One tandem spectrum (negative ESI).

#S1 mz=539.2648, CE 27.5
495.2747/100 <C30H39O6- (CO2 lost)>
467.2801/94 <C29H39O5- (C2O3 lost)>
123.0090/64
463.2488/52 <C29H35O5- (C2H4O3 lost)>
435.2542/47 <C28H35O4- (C3H4O4 lost)>
95.0137/44 <C5H3O2->
399.2536/38 <C25H35O4- (C6H4O4 lost)>
125.0244/38 <C6H5O3->
341.2469/31
155.0352/28 <C7H7O4->
151.0038/25
165.0558/25 <C9H9O3->
391.2632/25
381.2426/24
Annotation: Best ion formula, uncertain: C31H39O8-. Confidence 0.82.

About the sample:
Organism listed for the study: Toxicodendron succedaneum
Mass spectrometer: Q Exactive
Study: Reference metabolome of Toxicodendron succedaneum, several tissues, redundant spectra removed
